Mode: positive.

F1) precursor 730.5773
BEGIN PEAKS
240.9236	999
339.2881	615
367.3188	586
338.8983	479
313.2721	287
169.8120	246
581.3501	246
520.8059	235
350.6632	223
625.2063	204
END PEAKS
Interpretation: Best ion formula, uncertain: C41H81NO7P+. A better scan would help confirm this. Some main peaks are unassigned, so the spectrum may be mixed.

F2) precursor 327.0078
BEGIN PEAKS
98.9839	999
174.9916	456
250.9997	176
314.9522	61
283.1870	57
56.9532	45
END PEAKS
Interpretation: Best ion formula, uncertain: C9H19Cl3O4P+. (p = 0.80).
Possible structures for C9H18Cl3O4P [M+H]+ (probability): Tris(2-chloropropyl) phosphate, CC(Cl)COP(=O)(OCC(C)Cl)OCC(C)Cl (0.39) | Tris(1-chloro-2-propyl)phosphate, CC(CCl)OP(=O)(OC(C)CCl)OC(C)CCl (0.17) | bis(1-chloropropan-2-yl) 2-chloropropyl phosphate, CC(Cl)COP(=O)(OC(C)CCl)OC(C)CCl (0.06) | 1-chloropropan-2-yl bis(2-chloropropyl) phosphate, CC(Cl)COP(=O)(OCC(C)Cl)OC(C)CCl (0.04) | Tris(3-chloropropyl) phosphate, O=P(OCCCCl)(OCCCCl)OCCCCl (0.04) | something else (0.30)

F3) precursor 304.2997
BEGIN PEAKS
304.2987	999 (C21H38N+ precursor)
111.1164	357 (C8H15+)
69.0698	99 (C5H9+)
212.2350	94
199.1681	89
END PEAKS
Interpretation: Best ion formula, uncertain: C21H38N+. (p = 0.78).

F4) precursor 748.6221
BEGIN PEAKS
184.0728	999 (C5H15NO4P+)
748.6195	63 (C42H87NO7P+ precursor)
END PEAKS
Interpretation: Likely the lipid PC O-34:0 (C42H86NO7P, [M+H]+). (p = 0.84).

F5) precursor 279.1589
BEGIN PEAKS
149.0229	999 (C8H5O3+)
57.0701	228 (C4H9+)
167.0331	30
END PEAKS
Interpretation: [M+H]+ of C16H22O4; a weak lead is Dibutyl phthalate, CCCCOC(=O)c1ccccc1C(=O)OCCCC or something close to it. Likely class: Benzene and substituted derivatives. (p = 0.52).
Possible structures for C16H22O4 [M+H]+ (probability): Dibutyl phthalate, CCCCOC(=O)c1ccccc1C(=O)OCCCC (0.52) | Diisobutyl phthalate, CC(C)COC(=O)c1ccccc1C(=O)OCC(C)C (0.15) | something else (0.33)

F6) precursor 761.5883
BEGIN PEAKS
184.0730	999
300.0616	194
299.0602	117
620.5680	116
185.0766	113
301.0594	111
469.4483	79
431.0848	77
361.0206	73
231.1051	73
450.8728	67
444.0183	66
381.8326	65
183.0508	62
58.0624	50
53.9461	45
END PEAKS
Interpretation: Composition C42H83NO8P+; not identified further. Likely class: Glycerophospholipids. The selected precursor is its M+1 isotope peak. (p = 0.96).

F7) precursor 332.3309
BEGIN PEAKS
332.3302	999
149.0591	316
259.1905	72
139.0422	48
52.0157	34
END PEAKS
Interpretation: Best ion formula, uncertain: C23H42N+.

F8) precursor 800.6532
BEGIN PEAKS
184.0728	999 (C5H15NO4P+)
800.6497	61 (C46H91NO7P+ precursor)
END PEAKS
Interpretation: Likely the lipid PC O-38:2 (C46H90NO7P, [M+H]+). (p = 0.89).

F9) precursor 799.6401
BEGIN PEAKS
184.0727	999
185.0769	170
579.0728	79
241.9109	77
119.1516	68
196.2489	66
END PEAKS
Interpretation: Likely the lipid PC O-38:3 (C46H88NO7P, [M+H]+). The selected precursor is its M+1 isotope peak. (p = 0.75).

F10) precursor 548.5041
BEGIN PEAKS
149.0597	999 (C9H9O2+)
107.0494	660 (C7H7O+)
167.0701	577 (C9H11O3+)
419.3525	475 (C27H47O3+)
313.1085	222
80.0230	215
END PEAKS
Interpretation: Likely Irganox 1076, CCCCCCCCCCCCCCCCCCOC(=O)CCc1cc(C(C)(C)C)c(O)c(C(C)(C)C)c1 or a close isomer (C35H62O3, [M+NH4]+). Likely class: Fatty Acyls. (p = 0.71).
Possible structures for C35H62O3 [M+NH4]+ (probability): Irganox 1076, CCCCCCCCCCCCCCCCCCOC(=O)CCc1cc(C(C)(C)C)c(O)c(C(C)(C)C)c1 (0.71) | octadecyl 3-(2,3-ditert-butyl-4-hydroxyphenyl)propanoate, CCCCCCCCCCCCCCCCCCOC(=O)CCc1ccc(O)c(C(C)(C)C)c1C(C)(C)C (0.05) | something else (0.24)

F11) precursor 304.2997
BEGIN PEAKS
304.2989	999 (C21H38N+ precursor)
111.1167	212 (C8H15+)
199.1687	120
69.0698	87 (C5H9+)
70.0544	69
164.9306	68
96.8654	63
56.0609	62
END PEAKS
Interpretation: Best ion formula, uncertain: C21H38N+. A better scan would help confirm this. (p = 0.76).

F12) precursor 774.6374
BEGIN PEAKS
184.0729	999 (C5H15NO4P+)
774.6372	65 (C44H89NO7P+ precursor)
END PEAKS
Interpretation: C44H89NO7P+; most likely C44H88NO7P as [M+H]+. No structure assigned. Likely class: Glycerophospholipids. (p = 0.91).

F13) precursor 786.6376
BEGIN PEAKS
184.0728	999 (C5H15NO4P+)
786.6317	49 (C45H89NO7P+ precursor)
645.5772	36
671.7288	34
463.3798	32
503.4485	31
194.8793	30
202.0993	28
75.9523	27
164.8684	26
END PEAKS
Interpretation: Best ion formula, uncertain: C45H89NO7P+. Likely class: Glycerophospholipids. (p = 0.80).

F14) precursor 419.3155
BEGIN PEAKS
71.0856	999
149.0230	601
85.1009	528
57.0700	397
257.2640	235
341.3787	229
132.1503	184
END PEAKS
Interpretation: Candidate ion formulas, none certain: C26H43O4+ 0.77. The first would be C26H42O4 as [M+H]+. Under C26H43O4+: assigned ions: 149.0230 C8H5O3+, 85.1009 C6H13+, 71.0856 C5H11+, 57.0700 C4H9+.

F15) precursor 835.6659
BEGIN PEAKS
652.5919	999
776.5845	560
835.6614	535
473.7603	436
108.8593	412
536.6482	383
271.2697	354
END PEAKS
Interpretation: Likely the lipid SM 42:2;O2 (C47H93N2O6P, [M+Na]+).

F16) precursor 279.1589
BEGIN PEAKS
149.0229	999 (C8H5O3+)
57.0701	216 (C4H9+)
167.0335	25
205.0855	21
END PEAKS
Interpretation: [M+H]+ of C16H22O4; a weak lead is Dibutyl phthalate, CCCCOC(=O)c1ccccc1C(=O)OCCCC or something close to it. Likely class: Benzene and substituted derivatives. (p = 0.55).
Possible structures for C16H22O4 [M+H]+ (probability): Dibutyl phthalate, CCCCOC(=O)c1ccccc1C(=O)OCCCC (0.55) | Diisobutyl phthalate, CC(C)COC(=O)c1ccccc1C(=O)OCC(C)C (0.11) | something else (0.34)

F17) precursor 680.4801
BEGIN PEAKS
607.3867	999 (C38H56O4P+)
663.4492	816 (C42H64O4P+)
551.3279	695 (C34H48O4P+)
59.0605	271
495.2612	224
415.3409	155
549.8649	140
100.0185	122
73.9084	121
END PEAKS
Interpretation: [M+NH4]+ of C42H63O4P, probably Tris(2,4-di-tert-butylphenyl)phosphate, CC(C)(C)c1ccc(OP(=O)(Oc2ccc(C(C)(C)C)cc2C(C)(C)C)Oc2ccc(C(C)(C)C)cc2C(C)(C)C)c(C(C)(C)C)c1. (p = 0.70).
Possible structures for C42H63O4P [M+NH4]+ (probability): Tris(2,4-di-tert-butylphenyl)phosphate, CC(C)(C)c1ccc(OP(=O)(Oc2ccc(C(C)(C)C)cc2C(C)(C)C)Oc2ccc(C(C)(C)C)cc2C(C)(C)C)c(C(C)(C)C)c1 (0.70) | tris(3,5-ditert-butylphenyl) phosphate, CC(C)(C)c1cc(OP(=O)(Oc2cc(C(C)(C)C)cc(C(C)(C)C)c2)Oc2cc(C(C)(C)C)cc(C(C)(C)C)c2)cc(C(C)(C)C)c1 (0.04) | something else (0.26)

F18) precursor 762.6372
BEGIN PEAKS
184.0728	999 (C5H15NO4P+)
762.6395	62 (C43H89NO7P+ precursor)
END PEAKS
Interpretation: Likely the lipid PC O-35:0 (C43H88NO7P, [M+H]+). (p = 0.81).

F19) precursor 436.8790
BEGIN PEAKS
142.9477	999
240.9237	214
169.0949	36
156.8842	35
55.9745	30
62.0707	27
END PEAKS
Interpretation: Reads as inorganic or metal-containing ion. (p = 0.65).

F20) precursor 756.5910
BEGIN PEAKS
365.3030	999 (C23H41O3+)
392.2906	330 (C20H43NO4P+)
715.1816	314
485.6673	284
246.1440	251
119.1317	227
86.0160	222
158.9188	217
END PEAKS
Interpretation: Best ion formula, uncertain: C43H83NO7P+. Likely class: Glycerophospholipids. (p = 0.82).

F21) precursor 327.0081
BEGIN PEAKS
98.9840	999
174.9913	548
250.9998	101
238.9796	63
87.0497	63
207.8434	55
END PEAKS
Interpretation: Best ion formula, uncertain: C9H19Cl3O4P+.

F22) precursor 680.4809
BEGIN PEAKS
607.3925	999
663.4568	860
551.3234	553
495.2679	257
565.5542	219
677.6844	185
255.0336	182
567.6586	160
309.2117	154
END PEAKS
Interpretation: Best ion formula, uncertain: C42H67NO4P+. A better scan would help confirm this.

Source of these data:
Sample origin: Homo sapiens
MS platform: Thermo Q Exactive Orbitrap
Sample: genotype: THEM6 overexpression; extract: butanol-methanol 1:1; strain: CWR22res; material: prostate cancer cells; condition: CWR22res_T6_OE; chromatography: Reversed phase; Acquity CSH C18 (100 x 2.1mm, 1.7um)
Title: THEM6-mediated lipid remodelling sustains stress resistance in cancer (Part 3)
